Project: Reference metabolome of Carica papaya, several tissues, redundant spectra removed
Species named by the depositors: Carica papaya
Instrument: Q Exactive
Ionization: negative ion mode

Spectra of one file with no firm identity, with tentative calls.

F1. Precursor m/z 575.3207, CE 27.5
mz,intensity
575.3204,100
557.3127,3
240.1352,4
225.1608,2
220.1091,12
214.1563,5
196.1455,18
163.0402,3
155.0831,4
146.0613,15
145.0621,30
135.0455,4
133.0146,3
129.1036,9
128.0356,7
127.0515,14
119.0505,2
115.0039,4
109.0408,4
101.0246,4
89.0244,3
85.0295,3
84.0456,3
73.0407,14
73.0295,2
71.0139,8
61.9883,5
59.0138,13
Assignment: Fragments with one fitting formula: 145.0621 C5H9N2O3-, 127.0515 C5H7N2O2-, 73.0407 C2H5N2O-.

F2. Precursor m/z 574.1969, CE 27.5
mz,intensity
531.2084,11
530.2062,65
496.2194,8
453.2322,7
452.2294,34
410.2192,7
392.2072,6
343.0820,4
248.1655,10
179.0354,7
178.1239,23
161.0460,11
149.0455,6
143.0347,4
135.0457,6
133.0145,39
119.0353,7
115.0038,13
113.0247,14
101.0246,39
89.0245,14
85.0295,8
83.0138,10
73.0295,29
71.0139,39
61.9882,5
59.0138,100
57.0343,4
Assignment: Fragments: 71.0139 C3H3O2-, 59.0138 C2H3O2-. Tentative composition C21H36NO17-. Confidence 0.51.
Candidates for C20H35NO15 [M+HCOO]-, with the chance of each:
- CC(=O)NC(C=O)C(OC1OC(CO)C(O)C(O)C1O)C(OC1OC(C)C(O)C(O)C1O)C(O)CO 0.14
- none of these 0.86

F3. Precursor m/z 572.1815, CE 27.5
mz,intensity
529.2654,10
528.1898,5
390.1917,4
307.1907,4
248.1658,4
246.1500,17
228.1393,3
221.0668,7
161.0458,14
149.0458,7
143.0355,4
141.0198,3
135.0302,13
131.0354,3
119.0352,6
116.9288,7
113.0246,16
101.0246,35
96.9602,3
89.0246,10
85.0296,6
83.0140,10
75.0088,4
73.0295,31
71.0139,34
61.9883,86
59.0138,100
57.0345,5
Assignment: Ranked ion formulas (unconfirmed): C21H34NO17- 0.88. If C21H34NO17-: main product ions: 101.0246 C4H5O3-, 59.0138 C2H3O2-.

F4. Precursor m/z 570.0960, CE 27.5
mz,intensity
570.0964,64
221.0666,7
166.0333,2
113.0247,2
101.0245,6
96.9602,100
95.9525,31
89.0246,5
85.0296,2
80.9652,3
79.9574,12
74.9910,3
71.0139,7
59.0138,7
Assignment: Fragments with one fitting formula: 101.0245 C4H5O3-, 71.0139 C3H3O2-, 59.0138 C2H3O2-. Ranked ion formulas (unconfirmed): C20H28NO14S2- 0.86.

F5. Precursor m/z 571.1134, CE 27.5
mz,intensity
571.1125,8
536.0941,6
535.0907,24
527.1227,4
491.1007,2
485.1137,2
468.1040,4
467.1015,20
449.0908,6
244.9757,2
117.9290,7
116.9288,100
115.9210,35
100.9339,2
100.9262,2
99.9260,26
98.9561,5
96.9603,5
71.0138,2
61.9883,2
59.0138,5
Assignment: Likely inorganic or metal-containing ion. Confidence 0.80.

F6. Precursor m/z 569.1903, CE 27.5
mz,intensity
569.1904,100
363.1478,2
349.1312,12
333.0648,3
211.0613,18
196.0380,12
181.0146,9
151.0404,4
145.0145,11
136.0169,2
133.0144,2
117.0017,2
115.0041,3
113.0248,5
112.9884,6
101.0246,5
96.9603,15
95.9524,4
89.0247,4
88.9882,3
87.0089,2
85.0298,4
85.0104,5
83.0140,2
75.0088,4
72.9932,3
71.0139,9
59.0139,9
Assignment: Fragments with one fitting formula: 101.0246 C4H5O3-, 71.0139 C3H3O2-, 59.0139 C2H3O2-.

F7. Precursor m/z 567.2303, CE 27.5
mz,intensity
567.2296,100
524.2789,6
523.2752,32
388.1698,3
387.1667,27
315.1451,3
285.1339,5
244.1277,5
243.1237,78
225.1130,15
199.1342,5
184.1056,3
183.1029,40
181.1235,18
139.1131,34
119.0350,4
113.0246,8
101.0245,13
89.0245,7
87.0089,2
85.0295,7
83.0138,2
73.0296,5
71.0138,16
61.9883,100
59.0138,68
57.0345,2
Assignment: Precursor loses C6H12O6 to 387.1667, C12H20O10 to 243.1237. Fragments with one fitting formula: 139.1131 C9H15O-, 71.0138 C3H3O2-, 59.0138 C2H3O2-.

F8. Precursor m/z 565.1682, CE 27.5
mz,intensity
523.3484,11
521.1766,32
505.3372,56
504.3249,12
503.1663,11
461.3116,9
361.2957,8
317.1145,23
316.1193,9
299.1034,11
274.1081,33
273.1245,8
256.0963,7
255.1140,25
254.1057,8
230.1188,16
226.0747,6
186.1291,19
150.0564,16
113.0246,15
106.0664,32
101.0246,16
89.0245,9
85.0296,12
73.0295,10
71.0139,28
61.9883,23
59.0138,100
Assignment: Fragments with one fitting formula: 106.0664 C7H8N-, 71.0139 C3H3O2-, 59.0138 C2H3O2-.

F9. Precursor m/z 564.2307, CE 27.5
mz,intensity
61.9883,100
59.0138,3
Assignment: Ranked ion formulas (unconfirmed): C24H38NO14- 0.60.

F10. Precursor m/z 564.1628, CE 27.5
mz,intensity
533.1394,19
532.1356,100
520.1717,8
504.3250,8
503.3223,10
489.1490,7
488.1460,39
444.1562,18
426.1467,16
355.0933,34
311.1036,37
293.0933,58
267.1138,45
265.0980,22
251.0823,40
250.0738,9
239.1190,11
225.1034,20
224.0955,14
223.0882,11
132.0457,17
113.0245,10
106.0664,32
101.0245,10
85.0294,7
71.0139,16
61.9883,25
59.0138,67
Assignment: Fragments with one fitting formula: 106.0664 C7H8N-, 71.0139 C3H3O2-, 59.0138 C2H3O2-.

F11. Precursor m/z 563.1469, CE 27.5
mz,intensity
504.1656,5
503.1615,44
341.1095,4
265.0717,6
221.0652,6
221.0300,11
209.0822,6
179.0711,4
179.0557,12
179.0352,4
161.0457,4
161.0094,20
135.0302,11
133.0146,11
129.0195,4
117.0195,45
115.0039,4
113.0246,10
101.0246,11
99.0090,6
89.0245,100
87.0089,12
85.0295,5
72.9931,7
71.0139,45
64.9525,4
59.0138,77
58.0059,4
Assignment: Tentative composition C19H31O19-. Confidence 0.51.

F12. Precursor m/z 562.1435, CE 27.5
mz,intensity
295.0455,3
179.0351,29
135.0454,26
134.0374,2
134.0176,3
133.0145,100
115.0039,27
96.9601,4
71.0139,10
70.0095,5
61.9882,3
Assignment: Fragments with one fitting formula: 115.0039 C4H3O4-, 71.0139 C3H3O2-.

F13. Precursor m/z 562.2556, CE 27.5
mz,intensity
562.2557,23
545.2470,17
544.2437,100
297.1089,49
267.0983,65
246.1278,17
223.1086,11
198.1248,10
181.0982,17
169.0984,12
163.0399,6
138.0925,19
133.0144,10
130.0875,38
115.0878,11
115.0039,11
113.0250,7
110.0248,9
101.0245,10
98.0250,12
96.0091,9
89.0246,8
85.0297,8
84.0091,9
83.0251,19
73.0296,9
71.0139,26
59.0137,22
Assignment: Fragments with one fitting formula: 130.0875 C6H12NO2-, 71.0139 C3H3O2-, 59.0137 C2H3O2-. Ranked ion formulas (unconfirmed): C31H36N3O7- 0.34.

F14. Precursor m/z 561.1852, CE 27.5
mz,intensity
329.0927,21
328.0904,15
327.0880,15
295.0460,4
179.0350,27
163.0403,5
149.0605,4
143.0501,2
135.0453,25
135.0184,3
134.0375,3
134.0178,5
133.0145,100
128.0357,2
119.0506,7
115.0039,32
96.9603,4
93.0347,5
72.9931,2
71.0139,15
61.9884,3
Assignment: Fragments with one fitting formula: 115.0039 C4H3O4-, 71.0139 C3H3O2-.

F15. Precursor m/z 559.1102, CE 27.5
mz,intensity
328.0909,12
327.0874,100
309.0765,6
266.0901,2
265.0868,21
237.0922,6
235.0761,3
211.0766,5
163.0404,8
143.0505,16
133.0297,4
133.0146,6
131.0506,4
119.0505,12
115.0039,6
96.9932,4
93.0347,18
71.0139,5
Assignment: Main product ions: 327.0874 C18H15O6-, 265.0868 C17H13O3-, 143.0505 C10H7O-, 93.0347 C6H5O-. Tentative composition C26H23O14-. Confidence 0.51.

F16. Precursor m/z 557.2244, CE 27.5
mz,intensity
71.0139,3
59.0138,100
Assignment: Tentative composition C26H37O13-. Confidence 0.68.

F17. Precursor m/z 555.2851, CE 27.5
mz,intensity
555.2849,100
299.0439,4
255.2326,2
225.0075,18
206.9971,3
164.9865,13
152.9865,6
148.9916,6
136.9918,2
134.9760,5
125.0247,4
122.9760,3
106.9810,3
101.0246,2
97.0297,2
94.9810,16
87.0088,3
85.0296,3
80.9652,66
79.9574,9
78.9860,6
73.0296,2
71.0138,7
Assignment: Tentatively the lipid SQMG 16:0 (C25H48O11S, [M-H]-). Confidence 0.62.

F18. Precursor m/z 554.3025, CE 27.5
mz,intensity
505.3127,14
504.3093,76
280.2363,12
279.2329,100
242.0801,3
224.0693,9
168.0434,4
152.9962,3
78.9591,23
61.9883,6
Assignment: Probably LPC 18:2, C26H50NO7P, as [M+Cl]-. Confidence 0.71.

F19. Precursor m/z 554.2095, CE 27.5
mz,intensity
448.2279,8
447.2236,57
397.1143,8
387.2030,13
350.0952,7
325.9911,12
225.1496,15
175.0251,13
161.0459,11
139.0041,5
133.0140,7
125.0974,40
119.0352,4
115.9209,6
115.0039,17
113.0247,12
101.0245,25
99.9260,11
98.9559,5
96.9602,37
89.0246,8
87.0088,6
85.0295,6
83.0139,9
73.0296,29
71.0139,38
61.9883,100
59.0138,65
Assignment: Fragments with one fitting formula: 125.0974 C8H13O-, 71.0139 C3H3O2-, 59.0138 C2H3O2-.
